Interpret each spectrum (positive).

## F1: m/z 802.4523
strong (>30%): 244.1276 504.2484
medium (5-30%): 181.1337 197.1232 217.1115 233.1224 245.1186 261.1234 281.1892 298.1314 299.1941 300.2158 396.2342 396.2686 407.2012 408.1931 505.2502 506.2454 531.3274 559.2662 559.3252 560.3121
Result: Likely formula C38H59N9O10 ([M+H]+, ion C38H60N9O10+). This scan alone may not settle the call. It comes off at 160 s.
Annotated peaks: 181.1337: C10H17N2O+; 233.1224: C8H17N4O4+; 281.1892: C20H25O+; 298.1314: C20H16N3+
Chance of each structure for C38H59N9O10 [M+H]+: CC(NC(=O)C(N)CCCCN)C(=O)NC(C(=O)N1CCCC1C(=O)NC(Cc1ccc(O)cc1)C(=O)N1CCCC1C(=O)NC(CCC(N)=O)C(=O)O)C(C)C (0.22); something else (0.78)

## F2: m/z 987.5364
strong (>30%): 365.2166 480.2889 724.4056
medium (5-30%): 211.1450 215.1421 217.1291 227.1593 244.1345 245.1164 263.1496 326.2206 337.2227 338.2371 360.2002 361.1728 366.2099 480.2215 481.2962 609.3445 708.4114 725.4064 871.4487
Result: Tentative composition C51H72N9O11+. The selected precursor is its M+1 isotope peak. It comes off at 307 s.

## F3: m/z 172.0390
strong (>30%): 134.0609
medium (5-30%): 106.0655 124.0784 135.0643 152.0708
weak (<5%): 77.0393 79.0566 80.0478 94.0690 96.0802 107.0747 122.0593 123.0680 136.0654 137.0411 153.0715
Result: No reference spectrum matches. No confident formula. Fragments with one fitting formula: 106.0655 C7H8N+. It comes off at 20 s.

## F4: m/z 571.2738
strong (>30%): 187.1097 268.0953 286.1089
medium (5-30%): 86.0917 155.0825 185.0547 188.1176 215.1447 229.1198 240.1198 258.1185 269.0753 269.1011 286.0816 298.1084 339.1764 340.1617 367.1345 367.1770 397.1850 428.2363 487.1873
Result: Likely formula C24H38N6O10 ([M+H]+, ion C24H39N6O10+). This scan alone may not settle the call. It comes off at 85 s.
Annotated peaks: 188.1176: C11H14N3+; 268.0953: C16H14NO3+; 286.0816: C14H12N3O4+; 340.1617: C14H22N5O5+

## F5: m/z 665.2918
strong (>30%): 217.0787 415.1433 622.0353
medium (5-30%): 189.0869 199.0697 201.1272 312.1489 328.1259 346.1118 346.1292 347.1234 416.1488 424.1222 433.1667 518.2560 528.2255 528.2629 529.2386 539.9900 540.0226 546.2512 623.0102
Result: Likely formula C26H44N6O14 ([M+H]+, ion C26H45N6O14+). This scan alone may not settle the call. It comes off at 79 s.
Annotated peaks: 199.0697: C8H11N2O4+; 201.1272: C14H17O+

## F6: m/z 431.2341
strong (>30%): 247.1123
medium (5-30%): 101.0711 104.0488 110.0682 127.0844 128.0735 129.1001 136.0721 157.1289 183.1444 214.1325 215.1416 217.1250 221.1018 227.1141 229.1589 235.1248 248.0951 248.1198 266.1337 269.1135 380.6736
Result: The ion is C19H35N4O5S+. This scan alone may not settle the call. It comes off at 199 s.

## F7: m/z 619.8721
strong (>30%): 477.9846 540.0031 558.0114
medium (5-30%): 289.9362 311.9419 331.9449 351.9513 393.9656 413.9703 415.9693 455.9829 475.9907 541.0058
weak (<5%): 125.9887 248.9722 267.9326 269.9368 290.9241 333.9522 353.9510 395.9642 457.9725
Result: Reads as inorganic or metal-containing ion. It comes off at 331 s.

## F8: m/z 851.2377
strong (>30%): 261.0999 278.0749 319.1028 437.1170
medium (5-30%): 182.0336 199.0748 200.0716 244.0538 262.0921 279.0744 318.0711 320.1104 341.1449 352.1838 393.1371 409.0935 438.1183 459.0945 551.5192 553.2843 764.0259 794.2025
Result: [2M+Na]+ of C21H22N2O5S; best candidate, uncertain: nafcillin, CCOc1ccc2ccccc2c1C(O)=NC1C(=O)N2C1SC(C)(C)C2C(=O)O. This ion alone may not settle the call. It comes off at 364 s.
Annotated peaks: 794.2025: C41H41NNaO10S2+ (CH3N3 lost)

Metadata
Sample origin: Staphylococcus aureus
MS platform: impact
Strain: D712
Time: 2.25 h
Method: positive polarity, MS2
Medium: RPMI + 10% LB
Study: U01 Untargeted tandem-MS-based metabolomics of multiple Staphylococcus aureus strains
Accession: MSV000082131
